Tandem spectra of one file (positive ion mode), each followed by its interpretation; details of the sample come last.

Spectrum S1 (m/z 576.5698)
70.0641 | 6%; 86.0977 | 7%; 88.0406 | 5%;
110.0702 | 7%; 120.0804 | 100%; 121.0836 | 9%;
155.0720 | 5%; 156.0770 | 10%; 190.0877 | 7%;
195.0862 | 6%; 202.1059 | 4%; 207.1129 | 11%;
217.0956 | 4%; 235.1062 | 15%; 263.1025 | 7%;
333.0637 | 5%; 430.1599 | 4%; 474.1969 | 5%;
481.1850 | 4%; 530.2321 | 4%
Low-mass fragments fit 120.0804 C8H10N+, 70.0641 C4H8N+. Often a marker: 120.0804 (phenylalanine immonium); isomers are possible. Candidate ion formulas, none certain: C38H74NO2+ 0.08. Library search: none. Retention 235 s.

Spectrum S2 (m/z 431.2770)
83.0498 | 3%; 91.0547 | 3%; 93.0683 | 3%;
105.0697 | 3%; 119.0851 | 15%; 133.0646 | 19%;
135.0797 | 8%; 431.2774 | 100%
Best ion formula, uncertain: C24H40NaO5+. This scan alone may not settle the call. Confidence 0.69. Retention 312 s.
Peak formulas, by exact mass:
83.0498: C5H7O+
91.0547: C7H7+
105.0697: C8H9+
119.0851: C9H11+
133.0646: C9H9O+
135.0797: C9H11O+
431.2774: C24H40NaO5+ (precursor)

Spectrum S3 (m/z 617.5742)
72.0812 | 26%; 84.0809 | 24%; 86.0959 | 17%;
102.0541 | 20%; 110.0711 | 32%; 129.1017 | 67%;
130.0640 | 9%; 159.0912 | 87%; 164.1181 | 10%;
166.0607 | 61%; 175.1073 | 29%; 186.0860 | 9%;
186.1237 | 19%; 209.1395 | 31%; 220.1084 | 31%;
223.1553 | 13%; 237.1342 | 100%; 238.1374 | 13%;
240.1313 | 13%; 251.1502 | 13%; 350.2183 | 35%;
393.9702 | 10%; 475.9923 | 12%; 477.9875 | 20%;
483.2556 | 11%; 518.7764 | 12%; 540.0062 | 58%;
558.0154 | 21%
Low-mass fragments fit 159.0912 C10H11N2+, 102.0541 C4H8NO2+, 86.0959 C5H12N+, 84.0809 C5H10N+, 72.0812 C4H10N+. Often a marker: 159.0912 (tryptophan immonium), 86.0959 (leucine or isoleucine immonium), 84.0809 (lysine or pipecolate immonium); isomers are possible. No confident formula. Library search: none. Retention 219 s.

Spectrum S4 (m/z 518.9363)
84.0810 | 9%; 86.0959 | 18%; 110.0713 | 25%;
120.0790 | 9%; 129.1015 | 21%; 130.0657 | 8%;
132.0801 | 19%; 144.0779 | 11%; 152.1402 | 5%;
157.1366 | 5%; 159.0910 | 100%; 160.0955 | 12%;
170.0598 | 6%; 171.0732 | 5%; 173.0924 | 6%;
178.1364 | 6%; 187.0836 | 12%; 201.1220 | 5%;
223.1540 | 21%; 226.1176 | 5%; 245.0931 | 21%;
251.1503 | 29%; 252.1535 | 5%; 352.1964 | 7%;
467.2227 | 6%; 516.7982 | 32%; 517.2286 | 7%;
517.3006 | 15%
Low-mass fragments fit 159.0910 C10H11N2+, 132.0801 C9H10N+, 130.0657 C9H8N+, 86.0959 C5H12N+, 84.0810 C5H10N+. Often a marker: 159.0910 (tryptophan immonium), 86.0959 (leucine or isoleucine immonium); isomers are possible. No confident formula. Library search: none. Retention 208 s.

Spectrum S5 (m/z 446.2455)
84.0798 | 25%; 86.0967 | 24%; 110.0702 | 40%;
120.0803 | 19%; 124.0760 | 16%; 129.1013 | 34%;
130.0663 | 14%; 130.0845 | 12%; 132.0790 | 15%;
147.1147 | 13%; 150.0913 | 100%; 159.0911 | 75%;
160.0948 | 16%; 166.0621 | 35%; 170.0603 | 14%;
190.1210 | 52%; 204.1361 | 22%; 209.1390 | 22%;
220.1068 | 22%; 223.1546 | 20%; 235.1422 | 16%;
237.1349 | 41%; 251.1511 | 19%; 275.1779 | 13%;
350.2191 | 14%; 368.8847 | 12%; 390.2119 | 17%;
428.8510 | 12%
Low-mass fragments fit 159.0911 C10H11N2+, 124.0760 C7H10NO+, 120.0803 C8H10N+, 86.0967 C5H12N+, 84.0798 C5H10N+. Often a marker: 159.0911 (tryptophan immonium), 120.0803 (phenylalanine immonium), 86.0967 (leucine or isoleucine immonium); isomers are possible. No confident formula. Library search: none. Retention 207 s.

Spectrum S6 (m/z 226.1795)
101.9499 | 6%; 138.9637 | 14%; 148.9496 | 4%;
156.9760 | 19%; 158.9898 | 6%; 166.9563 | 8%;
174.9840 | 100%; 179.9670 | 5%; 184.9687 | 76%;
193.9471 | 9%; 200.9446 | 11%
Reads as inorganic or metal-containing ion. Confidence 0.80. Retention 271 s.

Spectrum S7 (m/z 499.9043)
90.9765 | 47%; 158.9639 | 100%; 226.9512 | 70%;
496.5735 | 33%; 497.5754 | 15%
Reads as inorganic or metal-containing ion. Confidence 0.80. Retention 722 s.

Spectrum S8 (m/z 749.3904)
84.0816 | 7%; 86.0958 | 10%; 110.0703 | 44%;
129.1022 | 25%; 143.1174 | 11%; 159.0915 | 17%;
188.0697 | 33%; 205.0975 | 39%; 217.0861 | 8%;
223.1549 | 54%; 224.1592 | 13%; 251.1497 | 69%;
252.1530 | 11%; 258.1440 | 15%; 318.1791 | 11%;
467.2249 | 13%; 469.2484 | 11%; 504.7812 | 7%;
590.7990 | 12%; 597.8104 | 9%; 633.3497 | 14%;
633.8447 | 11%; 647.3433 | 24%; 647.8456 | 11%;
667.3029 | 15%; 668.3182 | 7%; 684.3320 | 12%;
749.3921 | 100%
Low-mass fragments fit 86.0958 C5H12N+, 84.0816 C5H10N+. No confident formula. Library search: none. Retention 209 s.

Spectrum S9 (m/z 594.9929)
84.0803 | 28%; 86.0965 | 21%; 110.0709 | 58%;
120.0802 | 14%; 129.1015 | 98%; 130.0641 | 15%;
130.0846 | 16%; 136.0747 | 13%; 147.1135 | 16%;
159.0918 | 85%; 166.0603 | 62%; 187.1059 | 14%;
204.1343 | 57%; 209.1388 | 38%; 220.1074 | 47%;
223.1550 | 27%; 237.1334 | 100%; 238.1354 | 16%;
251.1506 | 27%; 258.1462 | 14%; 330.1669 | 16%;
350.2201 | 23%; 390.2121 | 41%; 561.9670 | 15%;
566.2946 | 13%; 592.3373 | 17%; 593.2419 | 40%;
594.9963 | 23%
Low-mass fragments fit 120.0802 C8H10N+, 86.0965 C5H12N+, 84.0803 C5H10N+. Often a marker: 86.0965 (leucine or isoleucine immonium), 84.0803 (lysine or pipecolate immonium); isomers are possible. No confident formula. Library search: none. Retention 206 s.

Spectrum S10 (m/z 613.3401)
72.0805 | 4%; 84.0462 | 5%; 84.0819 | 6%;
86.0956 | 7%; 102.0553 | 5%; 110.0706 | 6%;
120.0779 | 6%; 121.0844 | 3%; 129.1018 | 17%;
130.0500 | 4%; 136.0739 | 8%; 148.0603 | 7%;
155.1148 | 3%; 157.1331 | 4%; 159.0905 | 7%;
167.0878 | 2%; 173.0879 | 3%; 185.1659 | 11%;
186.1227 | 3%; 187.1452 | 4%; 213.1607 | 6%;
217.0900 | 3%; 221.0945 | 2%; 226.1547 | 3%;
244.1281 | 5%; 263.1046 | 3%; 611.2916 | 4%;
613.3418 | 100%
Low-mass fragments fit 130.0500 C5H8NO3+, 110.0706 C5H8N3+, 102.0553 C4H8NO2+, 86.0956 C5H12N+, 72.0805 C4H10N+. Often a marker: 110.0706 (histidine immonium), 86.0956 (leucine or isoleucine immonium); isomers are possible. No confident formula. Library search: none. Retention 205 s.

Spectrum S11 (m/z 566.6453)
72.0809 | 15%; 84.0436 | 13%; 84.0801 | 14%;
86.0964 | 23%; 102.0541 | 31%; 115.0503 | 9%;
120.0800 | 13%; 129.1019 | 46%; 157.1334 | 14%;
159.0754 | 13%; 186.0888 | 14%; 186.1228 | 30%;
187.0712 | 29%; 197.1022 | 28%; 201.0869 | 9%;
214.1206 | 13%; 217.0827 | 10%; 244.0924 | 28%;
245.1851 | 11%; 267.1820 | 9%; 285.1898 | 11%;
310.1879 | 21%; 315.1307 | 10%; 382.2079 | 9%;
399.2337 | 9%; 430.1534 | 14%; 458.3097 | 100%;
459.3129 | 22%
Low-mass fragments fit 120.0800 C8H10N+, 102.0541 C4H8NO2+, 86.0964 C5H12N+, 84.0801 C5H10N+, 84.0436 C4H6NO+, 72.0809 C4H10N+. Often a marker: 86.0964 (leucine or isoleucine immonium); isomers are possible. No confident formula. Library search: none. Retention 215 s.

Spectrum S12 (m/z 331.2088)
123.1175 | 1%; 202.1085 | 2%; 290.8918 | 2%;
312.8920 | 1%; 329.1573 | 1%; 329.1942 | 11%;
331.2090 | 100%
Low-mass fragments fit 123.1175 C9H15+. Candidate ion formulas, none certain: C21H31OS+ 0.24. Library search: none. Retention 227 s.

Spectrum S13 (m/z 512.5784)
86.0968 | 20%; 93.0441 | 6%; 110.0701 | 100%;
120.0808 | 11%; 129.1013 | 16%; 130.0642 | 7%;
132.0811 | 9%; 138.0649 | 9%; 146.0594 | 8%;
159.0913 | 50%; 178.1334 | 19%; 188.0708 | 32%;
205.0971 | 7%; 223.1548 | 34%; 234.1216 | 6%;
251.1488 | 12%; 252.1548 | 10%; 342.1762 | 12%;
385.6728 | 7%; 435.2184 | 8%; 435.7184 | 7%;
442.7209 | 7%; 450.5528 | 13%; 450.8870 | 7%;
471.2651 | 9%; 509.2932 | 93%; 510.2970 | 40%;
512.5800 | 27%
Low-mass fragments fit 159.0913 C10H11N2+, 132.0811 C9H10N+, 120.0808 C8H10N+, 93.0441 C5H5N2+, 86.0968 C5H12N+. Often a marker: 159.0913 (tryptophan immonium), 86.0968 (leucine or isoleucine immonium); isomers are possible. No confident formula. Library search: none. Retention 209 s.

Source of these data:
Species: Mus musculus
MS platform: impact
Preparation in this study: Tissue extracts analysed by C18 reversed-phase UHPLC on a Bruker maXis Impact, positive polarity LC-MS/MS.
Method: C18 RP-UHPLC positive maXis Impact
Treatment: Candida colonization
Material: uterus
Tags: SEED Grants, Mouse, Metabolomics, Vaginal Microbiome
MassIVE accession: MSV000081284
